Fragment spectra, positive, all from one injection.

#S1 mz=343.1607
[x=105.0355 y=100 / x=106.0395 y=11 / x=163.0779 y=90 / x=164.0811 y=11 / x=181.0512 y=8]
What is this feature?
Formula candidates: C18H23N4OS+ 0.10. Eluted at 113 s.

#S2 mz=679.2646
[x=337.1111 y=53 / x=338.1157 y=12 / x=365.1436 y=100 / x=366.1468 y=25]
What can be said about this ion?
Formula candidates: C33H43O15+ 0.27. Eluted at 118 s.

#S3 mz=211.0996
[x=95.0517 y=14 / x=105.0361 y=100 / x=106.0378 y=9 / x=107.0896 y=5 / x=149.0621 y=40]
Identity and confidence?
Formula candidates: C8H19O4S+ 0.18. Eluted at 121 s.

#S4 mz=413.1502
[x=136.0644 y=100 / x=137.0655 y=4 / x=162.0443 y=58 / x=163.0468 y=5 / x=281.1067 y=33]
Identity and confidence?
Reads as metal adduct ion. Confidence 0.58. Eluted at 132 s.

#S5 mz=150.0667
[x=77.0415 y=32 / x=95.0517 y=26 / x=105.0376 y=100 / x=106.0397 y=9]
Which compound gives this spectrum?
C7H8N3O+; most likely C7H7N3O as [M+H]+. No structure assigned. Much of the strong signal is not assigned to this ion. Eluted at 140 s.

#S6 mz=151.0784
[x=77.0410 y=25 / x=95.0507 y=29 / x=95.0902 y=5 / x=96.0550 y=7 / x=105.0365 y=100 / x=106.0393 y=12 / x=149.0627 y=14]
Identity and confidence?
Precursor loses C2H6O to 105.0365. Low-mass fragments fit 95.0507 C6H7O+. Formula candidates: C6H15O2S+ 0.08. Eluted at 143 s.

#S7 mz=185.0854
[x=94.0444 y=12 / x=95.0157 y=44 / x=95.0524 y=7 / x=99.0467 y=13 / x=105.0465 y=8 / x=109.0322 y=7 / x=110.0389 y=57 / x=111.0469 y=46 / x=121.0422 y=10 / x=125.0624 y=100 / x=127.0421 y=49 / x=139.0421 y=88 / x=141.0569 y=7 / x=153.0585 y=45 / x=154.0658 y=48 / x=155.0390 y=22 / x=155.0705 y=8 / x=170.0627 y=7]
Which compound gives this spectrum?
Precursor loses CH4O to 153.0585, C2H6O to 139.0421. Eluted at 151 s.

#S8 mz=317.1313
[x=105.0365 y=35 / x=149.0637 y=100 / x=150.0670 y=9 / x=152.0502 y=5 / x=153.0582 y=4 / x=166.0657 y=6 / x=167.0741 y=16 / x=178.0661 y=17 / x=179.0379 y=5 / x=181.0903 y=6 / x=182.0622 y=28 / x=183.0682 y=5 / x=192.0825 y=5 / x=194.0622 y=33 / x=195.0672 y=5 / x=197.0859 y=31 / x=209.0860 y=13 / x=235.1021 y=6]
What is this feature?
Formula candidates: C17H18FN2O3+ 0.57; C17H21N2O2S+ 0.26; C9H25N4O4S2+ 0.17. The first would be C17H17FN2O3 as [M+H]+. Eluted at 151 s.

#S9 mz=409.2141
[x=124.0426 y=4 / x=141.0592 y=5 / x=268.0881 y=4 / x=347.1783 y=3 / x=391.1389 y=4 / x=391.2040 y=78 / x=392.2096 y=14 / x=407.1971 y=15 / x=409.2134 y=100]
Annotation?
Ion formula probably C22H30N2NaO4+. Another ion of the same compound would help confirm this. Eluted at 164 s.

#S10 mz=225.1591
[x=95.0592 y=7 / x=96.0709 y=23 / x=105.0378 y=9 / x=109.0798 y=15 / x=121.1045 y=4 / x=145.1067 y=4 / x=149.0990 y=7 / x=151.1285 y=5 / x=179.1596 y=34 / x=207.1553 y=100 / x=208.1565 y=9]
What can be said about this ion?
Ion formula probably C12H21N2O2+. This scan alone may not settle the call. Much of the strong signal is not assigned to this ion. Eluted at 166 s.

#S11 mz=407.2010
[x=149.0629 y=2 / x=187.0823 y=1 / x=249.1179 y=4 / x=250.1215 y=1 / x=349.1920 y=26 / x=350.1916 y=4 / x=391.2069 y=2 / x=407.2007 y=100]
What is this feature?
Formula candidates: C21H31N2O4S+ 0.14. Eluted at 172 s.

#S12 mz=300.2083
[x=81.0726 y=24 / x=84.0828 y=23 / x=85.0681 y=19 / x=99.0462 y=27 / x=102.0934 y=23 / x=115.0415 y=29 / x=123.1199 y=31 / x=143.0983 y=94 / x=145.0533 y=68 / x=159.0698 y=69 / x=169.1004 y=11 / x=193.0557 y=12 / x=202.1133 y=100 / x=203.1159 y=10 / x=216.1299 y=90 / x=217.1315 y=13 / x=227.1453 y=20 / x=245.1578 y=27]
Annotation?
Formula candidates: C16H31NO2P+ 0.36. Eluted at 172 s.

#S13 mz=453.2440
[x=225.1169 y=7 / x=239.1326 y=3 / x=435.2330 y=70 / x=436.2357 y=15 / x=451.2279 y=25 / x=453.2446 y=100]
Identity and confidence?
Precursor loses H2O to 435.2330. Formula candidates: C23H37N2O5S+ 0.13; C26H33N2O5+ 0.09. Eluted at 174 s.

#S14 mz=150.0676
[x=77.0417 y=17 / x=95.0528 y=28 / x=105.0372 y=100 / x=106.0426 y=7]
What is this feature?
Ion formula probably C7H8N3O+. This scan alone may not settle the call. Much of the strong signal is not assigned to this ion. Eluted at 174 s.

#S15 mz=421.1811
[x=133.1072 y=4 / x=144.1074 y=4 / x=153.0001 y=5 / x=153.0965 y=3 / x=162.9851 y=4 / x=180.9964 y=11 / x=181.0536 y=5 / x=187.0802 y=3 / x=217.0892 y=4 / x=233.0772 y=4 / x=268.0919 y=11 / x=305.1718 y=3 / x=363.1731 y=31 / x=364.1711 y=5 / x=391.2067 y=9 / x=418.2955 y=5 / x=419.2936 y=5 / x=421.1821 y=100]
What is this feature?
The ion is C20H30NaO8+. Another ion of the same compound would help confirm this. Eluted at 174 s.

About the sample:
Species: Homo sapiens
MS platform: maXis
Preparation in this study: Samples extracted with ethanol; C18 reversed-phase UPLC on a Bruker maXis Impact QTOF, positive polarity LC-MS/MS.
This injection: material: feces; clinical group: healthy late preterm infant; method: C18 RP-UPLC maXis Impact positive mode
